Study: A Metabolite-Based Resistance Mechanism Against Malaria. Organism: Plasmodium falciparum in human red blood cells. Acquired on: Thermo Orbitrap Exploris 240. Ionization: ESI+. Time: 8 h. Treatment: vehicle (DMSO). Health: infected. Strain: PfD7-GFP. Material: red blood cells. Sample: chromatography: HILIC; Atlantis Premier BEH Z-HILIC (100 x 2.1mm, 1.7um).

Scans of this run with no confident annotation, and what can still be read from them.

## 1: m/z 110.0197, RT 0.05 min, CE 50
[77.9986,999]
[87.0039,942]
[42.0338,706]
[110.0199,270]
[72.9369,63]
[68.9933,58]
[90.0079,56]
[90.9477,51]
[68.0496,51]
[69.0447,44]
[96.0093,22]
Fragments with one fitting formula: 42.0338 C2H4N+. No confident formula. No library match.

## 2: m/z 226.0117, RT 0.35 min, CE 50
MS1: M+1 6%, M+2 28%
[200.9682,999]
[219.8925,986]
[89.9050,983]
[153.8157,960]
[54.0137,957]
Reads as inorganic or metal-containing ion. Estimated probability 0.65.

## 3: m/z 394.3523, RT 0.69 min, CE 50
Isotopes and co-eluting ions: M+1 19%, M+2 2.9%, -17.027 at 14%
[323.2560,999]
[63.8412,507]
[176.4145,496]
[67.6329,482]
Composition C21H48NO5+; not identified further. A better scan would help confirm this. Some main peaks are unassigned, so the spectrum may be mixed.

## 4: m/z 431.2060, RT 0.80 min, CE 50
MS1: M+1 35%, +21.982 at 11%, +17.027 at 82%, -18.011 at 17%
[133.0647,999] C9H9O+
[119.0858,199] C9H11+
[105.0698,137] C8H9+
[107.0857,97] C8H11+
Tentative composition C24H31O7+. Estimated probability 0.83.

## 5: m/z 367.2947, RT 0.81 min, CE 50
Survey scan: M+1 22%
[59.0490,999] C3H7O+
[81.0698,533] C6H9+
[315.2310,512]
[67.0542,431] C5H7+
[93.0697,392] C7H9+
[95.0852,345] C7H11+
[79.0538,292] C6H7+
[107.0855,280] C8H11+
[121.1012,233] C9H13+
[105.0699,215] C8H9+
[119.0858,203] C9H11+
[91.0543,196] C7H7+
[55.0543,183] C4H7+
[69.0700,181] C5H9+
[135.1171,165] C10H15+
[332.2581,157] C21H34NO2+ loss of H2O + NH3
[133.1014,141] C10H13+
[131.0859,138] C10H11+
[145.1017,136] C11H13+
[333.2437,132]
[109.1012,131] C8H13+
[314.2489,114]
Tentative composition C21H39N2O3+. Estimated probability 0.65.

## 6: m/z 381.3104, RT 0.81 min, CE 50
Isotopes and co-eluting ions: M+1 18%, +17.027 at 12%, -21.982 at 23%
[67.0540,999] C5H7+
[81.0700,917] C6H9+
[93.0697,729] C7H9+
[95.0855,687] C7H11+
[329.2470,643]
[79.0540,595] C6H7+
[107.0855,470] C8H11+
[364.2484,433]
[91.0541,415] C7H7+
[69.0701,351] C5H9+
[105.0702,340] C8H9+
[135.1168,330] C10H15+
[55.0542,309] C4H7+
[83.0856,269] C6H11+
[121.1010,262] C9H13+
[301.2160,242]
[347.2598,228]
[55.0179,203] C3H3O+
[328.2646,203]
[161.1331,196] C12H17+
[147.1166,181] C11H15+
[269.0461,162]
Tentative composition C22H41N2O3+. Estimated probability 0.75.

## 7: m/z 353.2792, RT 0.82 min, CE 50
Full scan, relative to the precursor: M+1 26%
[81.0697,999] C6H9+
[301.2153,904]
[93.0697,788] C7H9+
[67.0541,782] C5H7+
[95.0853,613] C7H11+
[79.0541,557] C6H7+
[319.2273,447]
[55.0542,439] C4H7+
[105.0698,390] C8H9+
[107.0855,386] C8H11+
[119.0856,382] C9H11+
[91.0545,367] C7H7+
[121.1016,354] C9H13+
[69.0699,334] C5H9+
[131.0855,321] C10H11+
[133.1014,287] C10H13+
[135.1167,245] C10H15+
[300.2336,232]
[145.1013,231] C11H13+
[318.2437,226]
[117.0699,217] C9H9+
[147.1169,205] C11H15+
Tentative composition C20H37N2O3+. A better scan would help confirm this. Estimated probability 0.75.

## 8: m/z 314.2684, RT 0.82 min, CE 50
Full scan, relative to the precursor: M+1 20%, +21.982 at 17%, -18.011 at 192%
[81.0699,999] C6H9+
[95.0855,760] C7H11+
[67.0543,659] C5H7+
[109.1012,579] C8H13+
[93.0700,382] C7H9+
[79.0545,382] C6H7+
[69.0698,372] C5H9+
[129.0088,328]
[107.0863,314] C8H11+
[119.0860,307] C9H11+
[57.0698,293] C4H9+
Likely the lipid FA 18:2;O (C18H32O3, [M+NH4]+). Estimated probability 0.78.

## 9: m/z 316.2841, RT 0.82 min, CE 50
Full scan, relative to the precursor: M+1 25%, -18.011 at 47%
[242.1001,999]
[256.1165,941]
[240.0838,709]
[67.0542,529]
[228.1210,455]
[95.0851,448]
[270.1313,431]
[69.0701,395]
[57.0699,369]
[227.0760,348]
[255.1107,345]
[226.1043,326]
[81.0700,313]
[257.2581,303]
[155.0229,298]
Tentative composition C18H38NO3+. Some main peaks are unassigned, so the spectrum may be mixed.

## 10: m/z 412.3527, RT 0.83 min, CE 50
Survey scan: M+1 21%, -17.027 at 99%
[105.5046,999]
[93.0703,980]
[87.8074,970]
Composition C23H46N3O3+; not identified further. This ion alone may not settle the call. Some main peaks are unassigned, so the spectrum may be mixed.

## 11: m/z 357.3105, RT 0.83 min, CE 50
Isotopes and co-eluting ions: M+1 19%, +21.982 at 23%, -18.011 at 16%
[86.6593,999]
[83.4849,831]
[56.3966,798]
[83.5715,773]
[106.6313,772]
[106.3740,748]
Tentative composition C20H41N2O3+. This ion alone may not settle the call. Some main peaks are unassigned, so the spectrum may be mixed.

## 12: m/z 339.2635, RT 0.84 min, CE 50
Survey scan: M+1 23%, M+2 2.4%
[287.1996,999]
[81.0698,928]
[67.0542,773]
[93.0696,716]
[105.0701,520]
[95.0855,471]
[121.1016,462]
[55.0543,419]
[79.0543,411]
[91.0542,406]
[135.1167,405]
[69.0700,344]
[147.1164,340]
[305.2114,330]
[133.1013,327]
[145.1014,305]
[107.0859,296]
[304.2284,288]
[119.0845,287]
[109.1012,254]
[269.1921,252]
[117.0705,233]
Ranked ion formulas (unconfirmed): C19H35N2O3+ (score 0.58, explains 75%). If right, neutral C19H34N2O3, [M+H]+. Assuming C19H35N2O3+: main product ions: 147.1164 C11H15+, 145.1014 C11H13+, 135.1167 C10H15+, 133.1013 C10H13+, 121.1016 C9H13+, 119.0845 C9H11+, 117.0705 C9H9+, 109.1012 C8H13+, 107.0859 C8H11+, 105.0701 C8H9+, 95.0855 C7H11+, 93.0696 C7H9+, 91.0542 C7H7+, 81.0698 C6H9+, 79.0543 C6H7+, 69.0700 C5H9+, 67.0542 C5H7+, 55.0543 C4H7+. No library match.

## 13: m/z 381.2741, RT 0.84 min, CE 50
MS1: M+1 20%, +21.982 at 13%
[364.2467,999]
[67.0540,863] C5H7+
[81.0697,721] C6H9+
[95.0853,640] C7H11+
[93.0699,458] C7H9+
[301.2154,451] C20H29O2+ loss of CH8N2O2
[107.0854,405] C8H11+
[91.0543,403] C7H7+
[79.0542,365] C6H7+
[105.0699,365] C8H9+
[347.2219,358]
[55.0543,326] C4H7+
[119.0859,311] C9H11+
[69.0699,292] C5H9+
[145.1010,292] C11H13+
[329.2493,289]
[133.1014,266] C10H13+
[329.2067,254]
[318.2427,250] C20H32NO2+ loss of CH5NO2
[109.1012,240] C8H13+
[131.0856,231] C10H11+
[319.2253,223]
Composition C21H37N2O4+; not identified further. Estimated probability 0.98.

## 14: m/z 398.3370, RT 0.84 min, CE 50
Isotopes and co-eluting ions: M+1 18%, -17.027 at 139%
[119.0855,999] C9H11+
[120.0886,566]
[158.0172,456]
[269.3316,430]
Tentative composition C22H44N3O3+. This ion alone may not settle the call. Estimated probability 0.73.

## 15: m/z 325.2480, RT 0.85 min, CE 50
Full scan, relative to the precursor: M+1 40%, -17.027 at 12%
[81.0698,999] C6H9+
[93.0698,847] C7H9+
[67.0540,769] C5H7+
[273.1848,752]
[95.0853,723] C7H11+
[79.0540,688] C6H7+
[105.0695,627] C8H9+
[91.0541,604] C7H7+
[107.0853,542] C8H11+
[133.1009,519] C10H13+
[121.1010,512] C9H13+
[291.1946,500]
[255.1749,497]
[119.0850,434] C9H11+
[131.0852,397] C10H11+
[135.1164,373] C10H15+
[147.1168,366] C11H15+
[175.1117,360] C12H15O+
[145.1016,341] C11H13+
[55.0543,329] C4H7+
[161.0962,305] C11H13O+
[171.1169,299] C13H15+
Tentative composition C18H33N2O3+. Estimated probability 0.59.

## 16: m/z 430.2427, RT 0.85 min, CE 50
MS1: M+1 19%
[216.1228,999] C10H18NO4+
[99.0439,557] C5H7O2+
[159.0644,541] C7H11O4+ (*CCOC(=O)CCC(=O)OC)
[115.0388,467] C5H7O3+ (*C(=O)CCC(=O)OC)
[81.0699,347] C6H9+
[123.1168,284] C9H15+
[102.0914,243] C5H12NO+
[84.0809,238] C5H10N+ tetrahydropyridinium (piperidine type)
[93.9454,124]
[85.0281,116] C4H5O2+
[87.0439,108] C4H7O2+ (*CCC(=O)OC)
[M+H]+ of C21H35NO8, probably COC(=O)CCC(=O)OCCN1C(C)(C)CC(OC(=O)CCC(=O)OC)CC1(C)C. Estimated probability 0.75.
Candidates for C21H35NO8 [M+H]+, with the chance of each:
  COC(=O)CCC(=O)OCCN1C(C)(C)CC(OC(=O)CCC(=O)OC)CC1(C)C: 0.75
  not listed: 0.25

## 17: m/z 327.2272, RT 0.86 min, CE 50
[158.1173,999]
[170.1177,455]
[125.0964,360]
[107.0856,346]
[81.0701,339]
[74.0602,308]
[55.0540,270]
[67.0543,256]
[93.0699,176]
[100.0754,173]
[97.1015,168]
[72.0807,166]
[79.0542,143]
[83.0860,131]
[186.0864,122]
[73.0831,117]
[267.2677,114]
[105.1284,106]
Fragments with one fitting formula: 170.1177 C9H16NO2+, 158.1173 C8H16NO2+, 125.0964 C8H13O+, 107.0856 C8H11+, 100.0754 C5H10NO+, 97.1015 C7H13+, 93.0699 C7H9+, 81.0701 C6H9+, 79.0542 C6H7+, 74.0602 C3H8NO+, 72.0807 C4H10N+, 67.0543 C5H7+, 55.0540 C4H7+. No confident formula. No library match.

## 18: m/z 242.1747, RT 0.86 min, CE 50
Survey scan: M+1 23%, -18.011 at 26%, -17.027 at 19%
[95.0855,999] C7H11+
[168.0653,991]
[189.1270,857] C13H17O+ loss of 2 H2O + NH3
[161.1322,852] C12H17+ loss of CH7NO3
[69.0703,669] C5H9+
[164.0716,648]
[171.1163,646] C13H15+ loss of H9NO3
[81.0698,632] C6H9+
Tentative composition C13H24NO3+. Estimated probability 0.72.

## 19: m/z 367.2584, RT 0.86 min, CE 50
[350.2310,999]
[59.0490,979] C3H7O+
[67.0541,939] C5H7+
[81.0698,870] C6H9+
[93.0696,850] C7H9+
[95.0852,660] C7H11+
[315.2328,638]
[79.0540,601] C6H7+
[287.2006,593] C19H27O2+ loss of CH8N2O2
[91.0541,497] C7H7+
[107.0858,446] C8H11+
[333.2062,408]
[131.0856,400] C10H11+
[105.0700,399] C8H9+
[121.1014,379] C9H13+
[55.0542,365] C4H7+
[286.2170,325] C19H28NO+ loss of CH7NO3
[119.0856,311] C9H11+
[133.1011,303] C10H13+
[145.1010,298] C11H13+
[69.0699,296] C5H9+
[135.1167,294] C10H15+
Composition C20H35N2O4+; not identified further. Estimated probability 0.93. The spectrum may be mixed.

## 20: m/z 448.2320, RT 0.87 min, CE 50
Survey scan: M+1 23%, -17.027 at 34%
[119.0856,999] C9H11+
[133.0648,817] C9H9O+
[135.0815,496]
[105.0709,421]
[91.0542,368] C7H7+
[70.0472,356]
[68.9733,341]
Tentative composition C24H34NO7+. Estimated probability 0.85.

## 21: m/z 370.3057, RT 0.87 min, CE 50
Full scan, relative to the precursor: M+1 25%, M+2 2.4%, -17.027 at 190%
[81.0701,999] C6H9+
[67.0543,559] C5H7+
[290.2144,556]
[147.9720,403]
Tentative composition C20H40N3O3+. This ion alone may not settle the call. Estimated probability 0.75.

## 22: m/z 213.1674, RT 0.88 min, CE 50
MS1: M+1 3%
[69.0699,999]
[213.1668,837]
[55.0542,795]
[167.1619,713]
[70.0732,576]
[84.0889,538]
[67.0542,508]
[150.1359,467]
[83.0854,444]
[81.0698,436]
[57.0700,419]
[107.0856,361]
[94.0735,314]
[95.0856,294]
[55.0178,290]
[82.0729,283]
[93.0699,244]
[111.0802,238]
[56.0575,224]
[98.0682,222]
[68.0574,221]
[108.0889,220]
Composition C12H22NO2+; not identified further. The selected precursor is its M+1 isotope peak. Estimated probability 0.97.
